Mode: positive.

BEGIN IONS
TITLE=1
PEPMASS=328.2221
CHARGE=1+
70.065 7 C4H8N+
72.081 21 C4H10N+
86.096 41 C5H12N+
116.070 100 C5H10NO2+
185.165 90 C10H21N2O+
198.124 2
213.159 36 C11H21N2O2+
215.139 3
END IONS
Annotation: Tentatively Leu-Val-Pro, CC(C)CC(N)C(=O)NC(C(=O)N1CCCC1C(=O)O)C(C)C or a related isomer (C16H29N3O4, [M+H]+). Likely class: Carboxylic acids and derivatives. Confidence 0.52. RT 8.6 min.
Chance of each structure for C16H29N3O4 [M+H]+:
- Ile-Val-Pro, CCC(C)C(N)C(=O)NC(C(=O)N1CCCC1C(=O)O)C(C)C: 0.10
- Val-Ile-Pro, CCC(C)C(NC(=O)C(N)C(C)C)C(=O)N1CCCC1C(=O)O: 0.08
- Leu-Val-Pro, CC(C)CC(N)C(=O)NC(C(=O)N1CCCC1C(=O)O)C(C)C: 0.06
- Val-Leu-Pro, CC(C)CC(NC(=O)C(N)C(C)C)C(=O)N1CCCC1C(=O)O: 0.04
- other: 0.72

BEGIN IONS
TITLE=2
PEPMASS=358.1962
70.065 71 C4H8N+
86.096 11 C5H12N+
92.081 4
99.907 4
116.070 100 C5H10NO2+
132.101 5 C6H14NO2+
136.026 4
148.166 4
197.128 13 C10H17N2O2+
199.108 35 C9H15N2O3+
215.139 48 C10H19N2O3+
219.096 4 C8H15N2O5+
225.121 6
227.102 32 C10H15N2O4+
243.133 28 C11H19N2O4+
295.128 13 C14H19N2O5+ (C2H9NO lost)
306.361 4
358.196 17 C16H28N3O6+ (precursor)
END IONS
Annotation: Tentatively Ile-Glu-Pro, CCC(C)C(N)C(=O)NC(CCC(=O)O)C(=O)N1CCCC1C(=O)O or a related isomer (C16H27N3O6, [M+H]+). Likely class: Carboxylic acids and derivatives. Confidence 0.51. RT 8.7 min.
Chance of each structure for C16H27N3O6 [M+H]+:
- Glu-Leu-Pro, CC(C)CC(NC(=O)C(N)CCC(=O)O)C(=O)N1CCCC1C(=O)O: 0.09
- Ile-Glu-Pro, CCC(C)C(N)C(=O)NC(CCC(=O)O)C(=O)N1CCCC1C(=O)O: 0.05
- Leu-Glu-Pro, CC(C)CC(N)C(=O)NC(CCC(=O)O)C(=O)N1CCCC1C(=O)O: 0.04
- Glu-Ile-Pro, CCC(C)C(NC(=O)C(N)CCC(=O)O)C(=O)N1CCCC1C(=O)O: 0.03
- other: 0.79

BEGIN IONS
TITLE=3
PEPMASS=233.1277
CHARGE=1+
102.055 99 C4H8NO2+ (piece *C(C(=O)O)N(C)C)
144.081 23 C10H10N+ (C3H7NO2 lost)
146.060 11 C9H8NO+ (C4H9NO lost)
174.092 5 C11H12NO+ (C2H5NO lost)
188.070 100 C11H10NO2+ (C2H7N lost)
233.129 25 C13H17N2O2+ (precursor)
END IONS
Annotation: [M+H]+ of C13H16N2O2, probably 2-(dimethylamino)-3-(1H-indol-3-yl)propanoic acid, CN(C)C(Cc1c[nH]c2ccccc12)C(=O)O. Likely class: Indoles and derivatives. Confidence 0.77. RT 8.7 min.
Chance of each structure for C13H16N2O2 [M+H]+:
- 2-(dimethylamino)-3-(1H-indol-3-yl)propanoic acid, CN(C)C(Cc1c[nH]c2ccccc12)C(=O)O: 0.77
- other: 0.23

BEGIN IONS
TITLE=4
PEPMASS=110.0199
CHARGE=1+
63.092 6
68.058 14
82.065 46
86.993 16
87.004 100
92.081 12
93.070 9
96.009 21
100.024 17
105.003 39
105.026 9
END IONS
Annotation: Reads as magnesium adduct ion (MgC2H4N3O+). This scan alone may not settle the call. Confidence 0.90. RT 8.7 min.

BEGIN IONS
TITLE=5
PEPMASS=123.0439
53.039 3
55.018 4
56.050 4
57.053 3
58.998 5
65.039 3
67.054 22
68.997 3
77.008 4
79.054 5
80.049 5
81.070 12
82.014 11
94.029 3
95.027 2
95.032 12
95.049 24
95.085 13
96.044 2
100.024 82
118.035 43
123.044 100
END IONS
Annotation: Ion C7H7O2+, likely [M+H]+ of C7H6O2; structure open. RT 8.7 min.

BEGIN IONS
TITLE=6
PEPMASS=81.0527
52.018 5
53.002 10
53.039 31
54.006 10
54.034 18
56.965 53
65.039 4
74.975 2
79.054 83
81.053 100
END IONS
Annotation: No annotation. RT 8.7 min.

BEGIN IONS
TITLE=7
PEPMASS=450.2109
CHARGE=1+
151.039 2
195.065 100 C10H11O4+
235.107 2
391.137 22 C20H23O8+ (C3H9N lost)
450.212 14 C23H32NO8+ (precursor)
END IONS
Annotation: Ion C23H32NO8+, likely [M]+ of C23H32NO8; structure open. Likely class: Benzene and substituted derivatives. Confidence 0.84. RT 8.7 min.
Chance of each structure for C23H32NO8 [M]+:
- COc1cc(C(O)C(CO)Oc2ccc(C(=O)OCC[N+](C)(C)C)cc2OC)ccc1O (in silico): 0.20
- other: 0.80

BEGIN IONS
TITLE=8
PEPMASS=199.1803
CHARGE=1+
69.070 5 C5H9+
74.096 88 C4H12N+
86.096 100 C5H12N+
100.075 26 C5H10NO+ (C6H13N lost)
135.081 3
155.090 18
171.087 5
199.180 84 C11H23N2O+ (precursor)
END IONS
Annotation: Ion formula C11H23N2O+; adduct and structure open. This scan alone may not settle the call. Confidence 0.96. RT 8.7 min.

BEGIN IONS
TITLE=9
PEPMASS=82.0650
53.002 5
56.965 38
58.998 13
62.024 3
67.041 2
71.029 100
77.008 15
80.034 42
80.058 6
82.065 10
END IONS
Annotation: Ion formula C5H8N+; adduct and structure open. Another ion of the same compound would help confirm this. Much of the strong signal is not assigned to this ion. RT 8.7 min.

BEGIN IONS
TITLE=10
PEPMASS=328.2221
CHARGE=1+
70.065 7 C4H8N+
72.081 27 C4H10N+
86.096 30 C5H12N+
116.070 100 C5H10NO2+
185.165 68 C10H21N2O+
213.159 38 C11H21N2O2+
221.091 2
222.094 4
229.154 7 C11H21N2O3+ (C5H9NO lost)
END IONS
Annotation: Tentatively Leu-Val-Pro, CC(C)CC(N)C(=O)NC(C(=O)N1CCCC1C(=O)O)C(C)C or a related isomer (C16H29N3O4, [M+H]+). Likely class: Carboxylic acids and derivatives. Confidence 0.52. RT 8.8 min.
Chance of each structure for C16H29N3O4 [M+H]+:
- Ile-Val-Pro, CCC(C)C(N)C(=O)NC(C(=O)N1CCCC1C(=O)O)C(C)C: 0.10
- Val-Ile-Pro, CCC(C)C(NC(=O)C(N)C(C)C)C(=O)N1CCCC1C(=O)O: 0.08
- Leu-Val-Pro, CC(C)CC(N)C(=O)NC(C(=O)N1CCCC1C(=O)O)C(C)C: 0.06
- Val-Leu-Pro, CC(C)CC(NC(=O)C(N)C(C)C)C(=O)N1CCCC1C(=O)O: 0.04
- other: 0.72

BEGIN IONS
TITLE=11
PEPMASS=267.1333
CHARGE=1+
84.081 2 C5H10N+
96.044 5 C5H6NO+
154.084 10
164.793 2
207.103 2
221.128 18 C12H17N2O2+ (CH2O2 lost)
249.183 2
250.111 2
267.132 100 C13H19N2O4+ (precursor)
END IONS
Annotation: Ion C13H19N2O4+, likely [M+H]+ of C13H18N2O4; structure open. Likely class: Carboxylic acids and derivatives. Confidence 0.79. RT 8.8 min.
Chance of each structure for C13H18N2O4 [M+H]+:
- 2-{2-oxo-2-[4-(1H-pyrroL-1-yl)piperidino]ethoxy}acetic acid, O=C(O)COCC(=O)N1CCC(n2cccc2)CC1: 0.12
- COc1cc(OC)nc(C2CCCCC2C(=O)O)n1: 0.05
- other: 0.83

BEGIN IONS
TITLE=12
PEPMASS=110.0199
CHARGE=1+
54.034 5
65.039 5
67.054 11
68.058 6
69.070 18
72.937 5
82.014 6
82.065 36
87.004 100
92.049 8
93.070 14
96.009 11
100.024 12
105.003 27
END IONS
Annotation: Reads as magnesium adduct ion (MgC2H4N3O+). This scan alone may not settle the call. Confidence 0.90. RT 8.8 min.

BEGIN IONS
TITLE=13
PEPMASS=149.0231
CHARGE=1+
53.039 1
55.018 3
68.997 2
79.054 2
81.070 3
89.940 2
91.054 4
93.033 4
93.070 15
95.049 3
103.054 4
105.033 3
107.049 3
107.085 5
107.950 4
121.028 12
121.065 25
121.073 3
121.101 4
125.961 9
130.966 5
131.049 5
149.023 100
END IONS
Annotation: Ion formula C8H5O3+; adduct and structure open. RT 8.8 min.

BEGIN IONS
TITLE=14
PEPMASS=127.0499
53.039 3 C4H5+ (CH2N2O2 lost)
53.939 2
55.018 5 C3H3O+ (C2H4N2O lost)
55.054 2 C4H7+ (CN2O2 lost)
56.050 2 C3H6N+ (C2HNO2 lost)
56.965 1
61.029 2 C2H5O2+ (C3H2N2 lost)
67.054 2
67.935 3
71.049 8 C4H7O+ (CN2O lost)
81.033 4
81.044 1 C4H5N2+ (CH2O2 lost)
81.070 6
84.044 6 C4H6NO+ (HNCO lost)
84.960 1
85.028 1 C4H5O2+ (CH2N2 lost)
85.065 1
99.044 5
109.028 5
109.039 7 C5H5N2O+ (H2O lost)
109.065 3
110.023 21 C5H4NO2+ (NH3 lost)
116.972 2
127.050 100 C5H7N2O2+ (precursor)
END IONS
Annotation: [M+H]+ of C5H6N2O2, probably Thymine, Cc1cnc(O)nc1O. Likely class: Diazines. Confidence 0.87. RT 8.8 min.
Chance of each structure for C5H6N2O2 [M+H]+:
- Thymine, Cc1cnc(O)nc1O: 0.87
- other: 0.13

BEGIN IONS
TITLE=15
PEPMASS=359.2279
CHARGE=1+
66.951 6
68.065 5
72.081 78 C4H10N+
86.096 58 C5H12N+
96.044 7 C5H6NO+
117.102 27 C5H13N2O+
127.925 5
131.118 10 C6H15N2O+
164.107 33 C10H14NO+
166.122 28 C10H16NO+
183.112 11 C9H15N2O2+
200.104 8
200.128 43 C10H18NO3+
211.108 12 C10H15N2O3+
225.123 11 C11H17N2O3+
228.134 55 C10H18N3O3+
229.116 6
242.150 32 C11H20N3O3+
243.134 9 C11H19N2O4+
260.159 10 C11H22N3O4+ (C5H9NO lost)
277.190 15
299.055 11
323.196 100
341.065 13
341.214 8
END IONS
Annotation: Tentative composition C16H31N4O5+. Confidence 0.81. RT 8.8 min.
Chance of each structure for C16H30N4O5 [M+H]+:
- Val-Gln-Leu, CC(C)CC(NC(=O)C(CCC(N)=O)NC(=O)C(N)C(C)C)C(=O)O: 0.14
- Val-Gln-Ile, CCC(C)C(NC(=O)C(CCC(N)=O)NC(=O)C(N)C(C)C)C(=O)O: 0.14
- Leu-Gln-Val, CC(C)CC(N)C(=O)NC(CCC(N)=O)C(=O)NC(C(=O)O)C(C)C: 0.06
- Gln-Val-Leu, CC(C)CC(NC(=O)C(NC(=O)C(N)CCC(N)=O)C(C)C)C(=O)O: 0.04
- Gln-Val-Ile, CCC(C)C(NC(=O)C(NC(=O)C(N)CCC(N)=O)C(C)C)C(=O)O: 0.03
- other: 0.59

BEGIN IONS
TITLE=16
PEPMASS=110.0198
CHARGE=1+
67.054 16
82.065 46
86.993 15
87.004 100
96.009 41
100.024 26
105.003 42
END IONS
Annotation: Reads as magnesium adduct ion (MgC2H4N3O+). This scan alone may not settle the call. Confidence 0.90. RT 8.9 min.

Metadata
Organism or sample type: Homo sapiens
Treatment: omnivore diet
Extract: lyophilized
Method: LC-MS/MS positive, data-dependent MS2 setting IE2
Material: stool
Dataset: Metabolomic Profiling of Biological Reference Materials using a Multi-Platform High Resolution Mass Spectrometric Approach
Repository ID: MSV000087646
